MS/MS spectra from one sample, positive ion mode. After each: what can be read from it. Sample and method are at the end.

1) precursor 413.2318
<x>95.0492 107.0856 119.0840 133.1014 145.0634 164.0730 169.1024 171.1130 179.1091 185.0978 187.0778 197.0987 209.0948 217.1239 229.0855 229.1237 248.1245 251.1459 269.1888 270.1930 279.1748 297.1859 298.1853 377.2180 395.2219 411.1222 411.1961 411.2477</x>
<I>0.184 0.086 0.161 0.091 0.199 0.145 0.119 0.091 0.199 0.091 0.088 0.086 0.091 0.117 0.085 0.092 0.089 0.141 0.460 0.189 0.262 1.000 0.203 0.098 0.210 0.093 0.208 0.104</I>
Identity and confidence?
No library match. No confident formula. Losses from the precursor: H2O to 395.2219. Small ions: 133.1014 C10H13+, 107.0856 C8H11+. RT 5.9 min.

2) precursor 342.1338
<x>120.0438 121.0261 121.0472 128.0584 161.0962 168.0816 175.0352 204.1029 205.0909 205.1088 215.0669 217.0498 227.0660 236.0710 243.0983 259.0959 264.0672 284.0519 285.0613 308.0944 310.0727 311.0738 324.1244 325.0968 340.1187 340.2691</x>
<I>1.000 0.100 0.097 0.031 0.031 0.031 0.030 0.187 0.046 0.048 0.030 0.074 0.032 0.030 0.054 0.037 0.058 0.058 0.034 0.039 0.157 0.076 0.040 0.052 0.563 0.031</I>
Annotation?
C19H20NO5+; most likely C19H19NO5 as [M+H]+. No structure assigned. RT 6.1 min.
Peak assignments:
120.0438 C7H6NO+
204.1029 C12H14NO2+ loss of C7H6O3
217.0498 C12H9O4+ loss of C7H11NO

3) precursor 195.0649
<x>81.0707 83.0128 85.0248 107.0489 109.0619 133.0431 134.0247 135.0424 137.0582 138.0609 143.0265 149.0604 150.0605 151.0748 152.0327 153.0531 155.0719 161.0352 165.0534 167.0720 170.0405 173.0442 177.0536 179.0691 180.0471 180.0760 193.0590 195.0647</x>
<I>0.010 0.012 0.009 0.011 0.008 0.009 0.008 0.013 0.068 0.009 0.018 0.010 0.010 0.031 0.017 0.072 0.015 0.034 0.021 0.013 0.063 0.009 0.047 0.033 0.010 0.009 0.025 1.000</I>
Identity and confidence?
The ion is C10H11O4+. This scan alone may not settle the call. RT 6.0 min.

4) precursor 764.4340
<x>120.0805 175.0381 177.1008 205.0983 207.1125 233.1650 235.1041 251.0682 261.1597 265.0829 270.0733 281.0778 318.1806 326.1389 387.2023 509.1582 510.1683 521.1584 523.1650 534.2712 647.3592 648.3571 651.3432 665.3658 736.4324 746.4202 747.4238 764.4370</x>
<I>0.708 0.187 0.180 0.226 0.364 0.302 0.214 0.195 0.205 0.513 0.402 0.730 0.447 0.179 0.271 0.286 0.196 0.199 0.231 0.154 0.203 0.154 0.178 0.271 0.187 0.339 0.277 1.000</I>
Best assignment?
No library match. No confident formula. Losses from the precursor: H2O to 746.4202. Small ions: 120.0805 C8H10N+. RT 6.1 min.

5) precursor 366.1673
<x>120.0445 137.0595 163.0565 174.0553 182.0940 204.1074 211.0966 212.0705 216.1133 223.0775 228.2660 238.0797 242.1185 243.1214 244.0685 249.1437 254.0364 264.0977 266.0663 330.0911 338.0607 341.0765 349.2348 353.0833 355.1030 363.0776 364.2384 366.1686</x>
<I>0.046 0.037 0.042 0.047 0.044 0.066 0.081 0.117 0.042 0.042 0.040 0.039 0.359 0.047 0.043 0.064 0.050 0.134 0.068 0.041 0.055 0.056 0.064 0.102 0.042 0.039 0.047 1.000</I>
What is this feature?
Ion formula probably C20H25NNaO4+. RT 6.4 min.

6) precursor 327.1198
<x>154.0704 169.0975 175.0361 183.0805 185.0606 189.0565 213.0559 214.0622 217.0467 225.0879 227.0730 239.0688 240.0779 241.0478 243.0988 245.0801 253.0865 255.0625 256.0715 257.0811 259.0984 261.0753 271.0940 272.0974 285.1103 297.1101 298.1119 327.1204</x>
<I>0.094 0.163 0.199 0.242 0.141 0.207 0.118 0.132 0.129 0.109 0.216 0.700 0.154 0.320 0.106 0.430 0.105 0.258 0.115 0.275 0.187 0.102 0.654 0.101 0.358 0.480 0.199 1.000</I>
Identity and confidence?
Likely metal adduct ion. RT 6.0 min.

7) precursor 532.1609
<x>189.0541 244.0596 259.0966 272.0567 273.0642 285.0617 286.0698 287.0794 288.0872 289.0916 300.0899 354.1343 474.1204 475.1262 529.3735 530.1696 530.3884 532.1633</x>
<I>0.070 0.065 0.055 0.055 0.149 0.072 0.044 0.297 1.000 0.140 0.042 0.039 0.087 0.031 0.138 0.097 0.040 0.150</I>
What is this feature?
C29H26NO9+; most likely C29H25NO9 as [M+H]+. No structure assigned. RT 6.4 min.
Peak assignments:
189.0541 C11H9O3+
244.0596 C13H10NO4+
259.0966 C15H15O4+
272.0567 C14H10NO5+
273.0642 C14H11NO5+•
285.0617 C12H13O8+
286.0698 C15H12NO5+
287.0794 C15H13NO5+•
288.0872 C15H14NO5+
474.1204 C26H20NO8+ loss of C3H6O
532.1633 precursor
Possible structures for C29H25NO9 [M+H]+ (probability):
COc1cc(O)c2c(=O)c3ccc(O)c(OC4c5c(ccc6ccc(=O)oc56)OC(C)(C)C4O)c3n(C)c2c1, p=0.45
other, p=0.55

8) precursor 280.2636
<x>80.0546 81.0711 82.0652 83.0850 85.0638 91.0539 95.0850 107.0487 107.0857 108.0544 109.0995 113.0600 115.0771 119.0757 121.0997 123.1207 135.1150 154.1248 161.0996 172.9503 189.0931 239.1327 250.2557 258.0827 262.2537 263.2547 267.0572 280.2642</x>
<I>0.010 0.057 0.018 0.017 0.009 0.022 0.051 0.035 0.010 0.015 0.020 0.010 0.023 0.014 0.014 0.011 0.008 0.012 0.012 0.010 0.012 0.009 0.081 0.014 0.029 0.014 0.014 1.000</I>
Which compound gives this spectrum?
The ion is C18H34NO+. RT 6.2 min.

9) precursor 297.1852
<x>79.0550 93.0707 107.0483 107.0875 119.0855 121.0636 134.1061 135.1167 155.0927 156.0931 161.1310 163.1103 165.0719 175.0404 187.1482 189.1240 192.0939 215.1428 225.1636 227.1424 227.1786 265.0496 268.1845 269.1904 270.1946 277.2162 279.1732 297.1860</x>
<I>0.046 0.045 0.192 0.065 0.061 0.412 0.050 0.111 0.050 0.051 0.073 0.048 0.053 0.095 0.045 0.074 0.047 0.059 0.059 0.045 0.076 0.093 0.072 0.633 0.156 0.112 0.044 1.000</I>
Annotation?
The ion is C20H25O2+. RT 5.9 min.

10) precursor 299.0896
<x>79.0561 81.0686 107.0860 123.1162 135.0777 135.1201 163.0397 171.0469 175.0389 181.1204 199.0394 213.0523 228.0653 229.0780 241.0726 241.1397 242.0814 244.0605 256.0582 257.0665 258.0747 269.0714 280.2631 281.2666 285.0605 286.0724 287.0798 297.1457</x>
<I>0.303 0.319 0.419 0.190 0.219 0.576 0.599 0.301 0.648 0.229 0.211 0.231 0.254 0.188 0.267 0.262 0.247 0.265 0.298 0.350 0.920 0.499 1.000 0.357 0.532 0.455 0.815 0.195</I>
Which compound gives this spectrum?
Ion formula probably C15H16NaO5+. This scan alone may not settle the call. Much of the strong signal is not assigned to this ion. RT 6.1 min.

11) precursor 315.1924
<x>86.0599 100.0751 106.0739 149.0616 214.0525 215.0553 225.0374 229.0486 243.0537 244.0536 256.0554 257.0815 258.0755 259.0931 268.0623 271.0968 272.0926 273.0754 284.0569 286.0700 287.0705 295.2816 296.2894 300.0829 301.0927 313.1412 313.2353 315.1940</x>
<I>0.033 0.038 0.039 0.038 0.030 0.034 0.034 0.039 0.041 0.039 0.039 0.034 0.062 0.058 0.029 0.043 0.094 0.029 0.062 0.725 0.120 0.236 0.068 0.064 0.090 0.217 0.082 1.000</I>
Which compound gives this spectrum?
The ion is C18H28NaO3+. Another ion of the same compound would help confirm this. Much of the strong signal is not assigned to this ion. RT 6.4 min.

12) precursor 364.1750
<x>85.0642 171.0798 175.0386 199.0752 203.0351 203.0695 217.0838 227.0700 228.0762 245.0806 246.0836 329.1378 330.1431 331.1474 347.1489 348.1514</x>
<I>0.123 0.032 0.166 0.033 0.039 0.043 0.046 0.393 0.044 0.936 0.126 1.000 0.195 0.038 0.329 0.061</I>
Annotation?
[M+NH4]+ of C19H22O6; a weak lead is CC(C)CC(=O)OC1C(O)c2c(ccc3ccc(=O)oc23)OC1(C)C or something close to it. Likely class: Coumarins and derivatives. RT 5.9 min.
Peak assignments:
85.0642 C5H9O+
175.0386 C10H7O3+ loss of C9H19NO3
203.0695 C12H11O3+ loss of C7H15NO3
245.0806 C14H13O4+ loss of C5H13NO2
329.1378 C19H21O5+ loss of H2O + NH3
347.1489 C19H23O6+ loss of NH3
Possible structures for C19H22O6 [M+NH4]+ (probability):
CC(C)CC(=O)OC1C(O)c2c(ccc3ccc(=O)oc23)OC1(C)C, p=0.34
CC(C)CC(=O)OC1c2c(ccc3ccc(=O)oc23)OC(C)(C)C1O, p=0.08
CCC(C)C(=O)OC1C(O)c2c(ccc3ccc(=O)oc23)OC1(C)C, p=0.06
CCC(C)C(=O)OC1c2c(ccc3ccc(=O)oc23)OC(C)(C)C1O, p=0.03
other, p=0.49

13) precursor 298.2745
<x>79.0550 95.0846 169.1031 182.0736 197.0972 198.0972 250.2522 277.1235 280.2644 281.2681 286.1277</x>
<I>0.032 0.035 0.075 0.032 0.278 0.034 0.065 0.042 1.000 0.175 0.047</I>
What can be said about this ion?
The ion is C18H36NO2+. This scan alone may not settle the call. RT 6.2 min.
Peak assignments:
250.2522 C17H32N+ loss of CH4O2
280.2644 C18H34NO+ loss of H2O

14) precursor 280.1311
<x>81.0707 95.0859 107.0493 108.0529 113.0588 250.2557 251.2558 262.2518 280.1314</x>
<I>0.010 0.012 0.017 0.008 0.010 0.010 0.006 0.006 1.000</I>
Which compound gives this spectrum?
C16H19NNaO2+; most likely C16H19NO2 as [M+Na]+. No structure assigned. RT 6.2 min.
Peak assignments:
81.0707 C6H9+ loss of C10H10NNaO2
95.0859 C7H11+ loss of C9H8NNaO2
107.0493 C7H7O+ loss of C9H12NNaO
113.0588 C6H9O2+ loss of C10H10NNa
280.1314 precursor
Possible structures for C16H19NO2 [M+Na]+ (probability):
Elaeocarpine, Cc1cccc2c1C(=O)C1C(CCN3CCCC13)O2, p=0.26
4-[(4-propoxyphenyl)methylamino]phenol, CCCOc1ccc(CNc2ccc(O)cc2)cc1, p=0.08
4-[(4-propan-2-yloxyphenyl)methylamino]phenol, CC(C)Oc1ccc(CNc2ccc(O)cc2)cc1, p=0.04
other, p=0.62

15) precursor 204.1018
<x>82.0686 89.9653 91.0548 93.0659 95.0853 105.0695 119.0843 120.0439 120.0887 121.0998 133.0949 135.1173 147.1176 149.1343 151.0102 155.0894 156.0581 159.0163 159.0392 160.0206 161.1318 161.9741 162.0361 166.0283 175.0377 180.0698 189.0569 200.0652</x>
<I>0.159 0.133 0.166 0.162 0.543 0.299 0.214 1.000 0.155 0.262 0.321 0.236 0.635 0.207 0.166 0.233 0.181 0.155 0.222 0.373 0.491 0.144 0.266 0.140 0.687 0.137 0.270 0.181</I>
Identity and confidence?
C12H14NO2+; most likely C12H13NO2 as [M+H]+. No structure assigned. RT 6.3 min.

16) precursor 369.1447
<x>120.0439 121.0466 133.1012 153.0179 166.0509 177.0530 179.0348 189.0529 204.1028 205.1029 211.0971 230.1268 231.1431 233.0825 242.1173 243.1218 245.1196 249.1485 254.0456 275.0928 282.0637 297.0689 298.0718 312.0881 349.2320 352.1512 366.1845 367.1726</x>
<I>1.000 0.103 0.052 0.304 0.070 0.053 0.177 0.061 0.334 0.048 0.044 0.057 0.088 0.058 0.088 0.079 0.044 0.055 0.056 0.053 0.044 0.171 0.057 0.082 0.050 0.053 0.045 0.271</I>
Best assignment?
Ion formula probably C20H21N2O5+. RT 6.4 min.
Peak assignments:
120.0439 C7H6NO+
133.1012 C10H13+
153.0179 C7H5O4+
179.0348 C9H7O4+ loss of C11H14N2O
204.1028 C12H14NO2+ loss of C8H7NO3
211.0971 C11H15O4+ loss of C9H6N2O
242.1173 C15H16NO2+ loss of C5H5NO3
254.0456 C14H8NO4+ loss of C6H13NO
275.0928 C15H15O5+ loss of C5H6N2
312.0881 C17H14NO5+ loss of C3H7N

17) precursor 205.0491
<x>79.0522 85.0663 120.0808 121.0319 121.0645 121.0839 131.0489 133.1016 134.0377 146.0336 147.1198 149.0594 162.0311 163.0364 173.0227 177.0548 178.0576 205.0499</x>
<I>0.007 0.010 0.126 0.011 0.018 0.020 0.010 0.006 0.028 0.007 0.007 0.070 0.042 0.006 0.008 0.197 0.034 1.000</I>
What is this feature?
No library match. No confident formula. Losses from the precursor: CO to 177.0548. RT 6.1 min.

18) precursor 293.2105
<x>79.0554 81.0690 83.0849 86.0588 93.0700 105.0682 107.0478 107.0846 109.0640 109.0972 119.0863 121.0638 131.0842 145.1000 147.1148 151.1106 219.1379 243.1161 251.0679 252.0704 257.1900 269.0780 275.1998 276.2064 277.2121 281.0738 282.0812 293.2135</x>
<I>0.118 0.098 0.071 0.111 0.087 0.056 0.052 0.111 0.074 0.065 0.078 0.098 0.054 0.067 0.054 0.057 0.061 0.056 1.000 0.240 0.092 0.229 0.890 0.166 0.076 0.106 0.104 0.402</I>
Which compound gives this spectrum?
The ion is C18H29O3+. Much of the strong signal is not assigned to this ion. RT 6.4 min.

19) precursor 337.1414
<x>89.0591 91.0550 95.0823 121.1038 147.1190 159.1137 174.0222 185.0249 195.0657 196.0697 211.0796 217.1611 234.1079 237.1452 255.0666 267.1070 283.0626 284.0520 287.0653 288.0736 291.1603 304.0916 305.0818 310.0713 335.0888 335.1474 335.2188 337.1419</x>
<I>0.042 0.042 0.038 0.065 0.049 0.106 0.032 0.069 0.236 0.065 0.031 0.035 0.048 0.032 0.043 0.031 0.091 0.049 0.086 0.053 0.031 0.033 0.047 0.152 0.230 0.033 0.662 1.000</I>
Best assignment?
Ion formula probably C19H22NaO4+. This scan alone may not settle the call. RT 6.1 min.

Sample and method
Species: Citrus sinensis
Instrument: maXis 4G
Preparation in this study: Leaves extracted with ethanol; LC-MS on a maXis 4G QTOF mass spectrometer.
Extract: ethanol
Method: maXis 4G LC-MS
Material: leaf
Project: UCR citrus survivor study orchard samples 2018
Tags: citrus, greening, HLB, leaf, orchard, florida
